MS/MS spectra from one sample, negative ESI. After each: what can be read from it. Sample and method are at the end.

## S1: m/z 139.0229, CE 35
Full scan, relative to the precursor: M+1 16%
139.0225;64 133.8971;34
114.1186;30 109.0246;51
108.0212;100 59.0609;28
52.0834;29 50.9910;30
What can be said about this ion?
The ion is C6H4NO3-. What was isolated is the M+1 isotope of that ion. Eluted at 20.5 min.

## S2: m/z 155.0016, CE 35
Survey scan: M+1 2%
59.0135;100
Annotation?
Tentative composition C3H7O5S-. The call may need more than this one scan. (p = 0.80). Eluted at 20.5 min.
Peaks:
  59.0135 = C2H3O2-
Ranked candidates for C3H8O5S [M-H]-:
  LLQ, O=S(=O)(O)CC(O)CO, p=0.45
  2,2-dihydroxypropane-1-sulfonic acid, CC(O)(O)CS(=O)(=O)O, p=0.03
  not listed, p=0.52

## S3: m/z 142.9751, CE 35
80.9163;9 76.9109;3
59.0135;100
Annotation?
Tentative composition C2H4ClO5-. Another ion of the same compound would help confirm this. (p = 0.83) The spectrum may be mixed. Eluted at 20.5 min.

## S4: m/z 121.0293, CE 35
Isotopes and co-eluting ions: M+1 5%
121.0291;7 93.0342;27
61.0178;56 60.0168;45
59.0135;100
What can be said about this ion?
Likely formula C7H6O2 ([M-H]-, ion C7H5O2-). Eluted at 20.5 min.

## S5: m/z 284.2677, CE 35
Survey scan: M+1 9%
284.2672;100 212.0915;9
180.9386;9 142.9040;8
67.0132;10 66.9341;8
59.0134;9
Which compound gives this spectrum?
Tentative composition C18H35O2-. What was isolated is the M+1 isotope of that ion. Eluted at 20.5 min.

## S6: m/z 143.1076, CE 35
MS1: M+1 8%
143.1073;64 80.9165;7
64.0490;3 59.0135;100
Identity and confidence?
Likely formula C8H16O2 ([M-H]-, ion C8H15O2-). (p = 0.75). Eluted at 20.5 min.
Peaks:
  59.0135 = C2H3O2-
  143.1073 = C8H15O2- (precursor)
Ranked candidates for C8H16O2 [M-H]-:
  Hexyl acetate, CCCCCCOC(C)=O, p=0.25
  not listed, p=0.75

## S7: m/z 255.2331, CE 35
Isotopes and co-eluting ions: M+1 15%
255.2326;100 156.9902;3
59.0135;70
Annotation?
Likely formula C16H32O2 ([M-H]-, ion C16H31O2-). (p = 0.71). Eluted at 20.5 min.
Peaks:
  59.0135 = C2H3O2-
  255.2326 = C16H31O2- (precursor)
Ranked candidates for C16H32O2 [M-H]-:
  tetradecan-2-yl acetate, CCCCCCCCCCCCC(C)OC(C)=O, p=0.09
  tetradecan-6-yl acetate, CCCCCCCCC(CCCCC)OC(C)=O, p=0.07
  tetradecan-7-yl acetate, CCCCCCCC(CCCCCC)OC(C)=O, p=0.06
  not listed, p=0.78

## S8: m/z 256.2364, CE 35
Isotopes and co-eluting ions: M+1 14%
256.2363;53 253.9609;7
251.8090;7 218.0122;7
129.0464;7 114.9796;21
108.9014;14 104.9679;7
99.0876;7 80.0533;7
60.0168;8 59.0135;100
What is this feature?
The ion is C16H31O2-. What was isolated is the M+1 isotope of that ion. (p = 0.96). Eluted at 20.5 min.

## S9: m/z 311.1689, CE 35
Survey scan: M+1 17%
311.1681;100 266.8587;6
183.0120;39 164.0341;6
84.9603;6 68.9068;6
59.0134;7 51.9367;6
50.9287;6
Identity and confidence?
Likely formula C17H28O3S ([M-H]-, ion C17H27O3S-). Class: Benzene and substituted derivatives. This scan alone may not settle the call. (p = 0.93). Eluted at 20.5 min.
Peaks:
  59.0134 = C2H3O2-
  183.0120 = C8H7O3S-
  311.1681 = C17H27O3S- (precursor)
Ranked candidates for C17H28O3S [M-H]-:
  4-undecan-3-ylbenzenesulfonic acid, CCCCCCCCC(CC)c1ccc(S(=O)(=O)O)cc1, p=0.12
  4-undecan-6-ylbenzenesulfonic acid, CCCCCC(CCCCC)c1ccc(S(=O)(=O)O)cc1, p=0.10
  C11-LAS, CCCCCCC(CCCC)c1ccc(S(=O)(=O)O)cc1, p=0.06
  4-undecan-2-ylbenzenesulfonic acid, CCCCCCCCCC(C)c1ccc(S(=O)(=O)O)cc1, p=0.06
  not listed, p=0.66

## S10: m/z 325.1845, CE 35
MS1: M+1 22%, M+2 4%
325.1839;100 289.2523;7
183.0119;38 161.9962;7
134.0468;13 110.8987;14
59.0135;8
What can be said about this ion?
Likely formula C18H30O3S ([M-H]-, ion C18H29O3S-). Class: Benzene and substituted derivatives. This scan alone may not settle the call. (p = 0.92). Eluted at 20.5 min.
Peaks:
  59.0135 = C2H3O2-
  183.0119 = C8H7O3S-
  325.1839 = C18H29O3S- (precursor)
Ranked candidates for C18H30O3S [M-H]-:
  3-dodecan-3-ylbenzenesulfonic acid, CCCCCCCCCC(CC)c1cccc(S(=O)(=O)O)c1, p=0.14
  4-dodecan-3-ylbenzenesulfonic acid, CCCCCCCCCC(CC)c1ccc(S(=O)(=O)O)cc1, p=0.11
  CCCCCCCCCCC(C)c1cccc(S(=O)(=O)O)c1 (in silico), p=0.06
  4-dodecan-2-ylbenzenesulfonic acid, CCCCCCCCCCC(C)c1ccc(S(=O)(=O)O)cc1, p=0.03
  not listed, p=0.66

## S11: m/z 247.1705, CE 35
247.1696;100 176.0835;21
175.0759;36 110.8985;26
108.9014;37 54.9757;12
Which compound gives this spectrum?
Tentative composition C16H23O2-. The spectrum may be mixed. Eluted at 20.5 min.

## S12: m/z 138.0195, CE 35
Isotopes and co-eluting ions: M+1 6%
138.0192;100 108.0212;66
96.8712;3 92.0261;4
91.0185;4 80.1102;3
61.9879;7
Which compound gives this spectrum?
The ion is C6H4NO3-. Eluted at 20.5 min.

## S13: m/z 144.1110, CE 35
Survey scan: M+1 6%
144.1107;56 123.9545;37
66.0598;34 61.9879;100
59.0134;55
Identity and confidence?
The ion is C8H15O2-. What was isolated is the M+1 isotope of that ion. Eluted at 20.5 min.

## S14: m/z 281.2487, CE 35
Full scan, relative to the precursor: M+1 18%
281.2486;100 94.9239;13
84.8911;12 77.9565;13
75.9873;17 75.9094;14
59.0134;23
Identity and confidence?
Tentative composition C18H33O2-. Eluted at 20.5 min.

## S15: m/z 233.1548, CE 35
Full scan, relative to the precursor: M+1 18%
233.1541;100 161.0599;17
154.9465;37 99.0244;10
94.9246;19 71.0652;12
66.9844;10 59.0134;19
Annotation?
Tentative composition C15H21O2-. Eluted at 20.5 min.

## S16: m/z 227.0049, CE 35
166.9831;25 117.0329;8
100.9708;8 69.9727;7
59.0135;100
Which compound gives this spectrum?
Tentative composition C6H11O5S2-. This scan alone may not settle the call. (p = 0.69) The spectrum may be mixed. Eluted at 20.5 min.
Peaks:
  59.0135 = C2H3O2-
  100.9708 = C3HO2S-
  166.9831 = C4H7O3S2-

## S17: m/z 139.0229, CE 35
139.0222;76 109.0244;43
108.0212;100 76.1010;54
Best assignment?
The ion is C6H4NO3-. What was isolated is the M+1 isotope of that ion. Eluted at 20.6 min.

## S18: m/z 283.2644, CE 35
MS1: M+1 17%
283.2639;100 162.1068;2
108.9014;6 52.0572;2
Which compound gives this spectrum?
Tentative composition C18H35O2-. Eluted at 20.6 min.

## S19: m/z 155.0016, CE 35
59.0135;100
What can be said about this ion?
Tentative composition C3H7O5S-. The call may need more than this one scan. (p = 0.80). Eluted at 20.6 min.
Peaks:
  59.0135 = C2H3O2-
Ranked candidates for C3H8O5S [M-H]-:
  LLQ, O=S(=O)(O)CC(O)CO, p=0.45
  2,2-dihydroxypropane-1-sulfonic acid, CC(O)(O)CS(=O)(=O)O, p=0.03
  not listed, p=0.52

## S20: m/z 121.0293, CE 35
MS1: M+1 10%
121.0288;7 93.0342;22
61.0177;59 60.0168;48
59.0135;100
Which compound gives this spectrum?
Likely formula C7H6O2 ([M-H]-, ion C7H5O2-). Eluted at 20.6 min.

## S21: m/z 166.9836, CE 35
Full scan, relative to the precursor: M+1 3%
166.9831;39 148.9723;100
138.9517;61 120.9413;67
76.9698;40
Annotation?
Reads as inorganic or metal-containing ion. (p = 0.80). Eluted at 20.6 min.

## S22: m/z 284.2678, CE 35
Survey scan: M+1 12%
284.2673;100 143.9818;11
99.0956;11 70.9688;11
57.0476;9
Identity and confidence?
Tentative composition C18H35O2-. What was isolated is the M+1 isotope of that ion. Eluted at 20.6 min.

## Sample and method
Sample origin: Vibrio cholerae
Instrument: Thermo Fusion Orbitrap
Material: bacterial cells
Strain: N16961 background
Method: hilic neg
Sample: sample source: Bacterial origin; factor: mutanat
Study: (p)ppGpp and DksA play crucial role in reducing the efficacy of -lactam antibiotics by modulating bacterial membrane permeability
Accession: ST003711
